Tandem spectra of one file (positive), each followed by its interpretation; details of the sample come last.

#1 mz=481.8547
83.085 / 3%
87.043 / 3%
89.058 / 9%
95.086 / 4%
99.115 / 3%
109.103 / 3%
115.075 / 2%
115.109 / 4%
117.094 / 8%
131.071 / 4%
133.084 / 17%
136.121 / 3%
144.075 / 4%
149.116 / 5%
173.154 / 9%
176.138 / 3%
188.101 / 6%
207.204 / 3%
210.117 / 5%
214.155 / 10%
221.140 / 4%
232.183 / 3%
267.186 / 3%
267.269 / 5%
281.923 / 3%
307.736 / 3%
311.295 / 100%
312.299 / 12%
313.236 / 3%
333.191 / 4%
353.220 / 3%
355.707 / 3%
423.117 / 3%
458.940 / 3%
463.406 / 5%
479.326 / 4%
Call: Low-mass fragments fit 173.154 C10H21O2+, 149.116 C7H17O3+. Retention time: 7.9 min.

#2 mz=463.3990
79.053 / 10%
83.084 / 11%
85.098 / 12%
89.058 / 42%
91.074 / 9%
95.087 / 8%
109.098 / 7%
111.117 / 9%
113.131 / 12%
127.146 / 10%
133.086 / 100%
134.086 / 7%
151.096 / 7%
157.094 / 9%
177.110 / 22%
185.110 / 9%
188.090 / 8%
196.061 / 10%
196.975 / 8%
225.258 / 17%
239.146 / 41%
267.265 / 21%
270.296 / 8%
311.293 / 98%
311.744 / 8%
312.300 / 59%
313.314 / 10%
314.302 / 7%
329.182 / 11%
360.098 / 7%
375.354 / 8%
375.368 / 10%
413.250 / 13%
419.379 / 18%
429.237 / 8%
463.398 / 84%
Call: The ion is C26H55O6+. A better scan would help confirm this. Retention time: 7.9 min.

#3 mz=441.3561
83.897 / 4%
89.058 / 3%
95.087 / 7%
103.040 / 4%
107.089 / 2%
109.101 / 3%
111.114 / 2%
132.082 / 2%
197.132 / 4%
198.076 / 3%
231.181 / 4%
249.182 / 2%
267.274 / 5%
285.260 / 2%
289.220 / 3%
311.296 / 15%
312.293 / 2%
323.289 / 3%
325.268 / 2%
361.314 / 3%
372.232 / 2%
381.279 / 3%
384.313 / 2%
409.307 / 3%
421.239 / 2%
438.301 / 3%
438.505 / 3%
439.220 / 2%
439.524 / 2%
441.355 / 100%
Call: Ion formula probably C26H49O5+. A better scan would help confirm this. Retention time: 7.9 min.

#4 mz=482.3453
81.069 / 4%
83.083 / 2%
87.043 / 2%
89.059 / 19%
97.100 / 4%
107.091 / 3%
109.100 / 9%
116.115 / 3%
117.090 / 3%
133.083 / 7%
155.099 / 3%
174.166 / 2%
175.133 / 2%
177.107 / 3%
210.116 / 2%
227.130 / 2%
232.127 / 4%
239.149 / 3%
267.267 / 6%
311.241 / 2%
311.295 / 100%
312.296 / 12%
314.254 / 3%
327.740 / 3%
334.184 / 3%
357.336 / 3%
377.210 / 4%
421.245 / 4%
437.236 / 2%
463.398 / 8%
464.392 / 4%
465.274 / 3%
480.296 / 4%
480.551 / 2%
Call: Low-mass fragments fit 109.100 C8H13+, 89.059 C4H9O2+. Commonly read as 89.059 (polyethylene glycol unit), though other structures fit. Retention time: 7.9 min.

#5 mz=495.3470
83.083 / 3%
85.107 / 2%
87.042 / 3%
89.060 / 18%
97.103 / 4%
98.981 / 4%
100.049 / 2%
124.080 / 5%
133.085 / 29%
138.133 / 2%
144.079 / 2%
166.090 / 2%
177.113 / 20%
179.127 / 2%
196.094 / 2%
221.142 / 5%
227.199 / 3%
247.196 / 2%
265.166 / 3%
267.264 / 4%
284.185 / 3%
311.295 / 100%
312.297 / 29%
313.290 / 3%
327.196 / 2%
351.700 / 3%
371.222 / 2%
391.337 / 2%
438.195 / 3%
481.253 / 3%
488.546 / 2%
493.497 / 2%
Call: Ion formula probably C32H47O4+. A better scan would help confirm this. Estimated probability 0.70. Retention time: 7.9 min.

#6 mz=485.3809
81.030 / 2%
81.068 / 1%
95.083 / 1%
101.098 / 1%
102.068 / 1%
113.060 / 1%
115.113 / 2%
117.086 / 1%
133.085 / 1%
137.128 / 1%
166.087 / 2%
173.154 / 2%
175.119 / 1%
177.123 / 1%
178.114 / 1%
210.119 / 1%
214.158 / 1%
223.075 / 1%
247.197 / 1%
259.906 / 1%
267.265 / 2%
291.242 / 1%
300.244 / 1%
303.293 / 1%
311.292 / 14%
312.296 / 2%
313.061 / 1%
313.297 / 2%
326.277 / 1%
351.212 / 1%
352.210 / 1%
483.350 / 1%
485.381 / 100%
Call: Ion formula probably C28H53O6+. A better scan would help confirm this. Estimated probability 0.77. Retention time: 7.9 min.
Structure candidates for C28H52O6 [M+H]+, most likely first: C=C(C)C(=O)OCCOCCOCCOC(=O)CCCCCCCCCCCCCCCCC, p=0.20 | other, p=0.80

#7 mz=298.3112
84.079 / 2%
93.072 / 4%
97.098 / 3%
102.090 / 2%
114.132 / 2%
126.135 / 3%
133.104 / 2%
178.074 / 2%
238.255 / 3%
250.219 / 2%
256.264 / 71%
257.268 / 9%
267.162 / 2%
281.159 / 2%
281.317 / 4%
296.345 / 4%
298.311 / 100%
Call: Losses from the precursor: C3H6 to 256.264. Likely formula C19H39NO ([M+H]+, ion C19H40NO+). Likely class: Fatty Acyls. A better scan would help confirm this. Estimated probability 0.92. Retention time: 7.9 min.
Structure candidates for C19H39NO [M+H]+, most likely first: Hexadecanoic acid propylamide, CCCCCCCCCCCCCCCC(=O)NCCC, p=0.10 | other, p=0.90

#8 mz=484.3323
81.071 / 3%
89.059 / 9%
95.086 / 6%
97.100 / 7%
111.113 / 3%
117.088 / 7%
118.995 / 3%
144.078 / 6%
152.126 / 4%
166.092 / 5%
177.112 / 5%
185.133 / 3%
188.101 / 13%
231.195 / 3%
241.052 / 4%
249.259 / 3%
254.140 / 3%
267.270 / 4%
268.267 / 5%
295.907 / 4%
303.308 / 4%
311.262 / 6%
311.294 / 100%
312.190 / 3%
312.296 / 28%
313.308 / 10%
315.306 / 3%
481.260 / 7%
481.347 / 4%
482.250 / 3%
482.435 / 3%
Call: Low-mass fragments fit 97.100 C7H13+, 95.086 C7H11+, 89.059 C4H9O2+. Retention time: 7.9 min.

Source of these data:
Sample origin: Homo sapiens
MS platform: maXis
Study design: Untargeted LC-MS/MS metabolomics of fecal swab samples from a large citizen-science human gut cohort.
Clinical group: unhealthy (not otherwise specified)
Material: feces
Extract: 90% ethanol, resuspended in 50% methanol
Dataset: AmericanGut3K dataset
Tags: Fecal
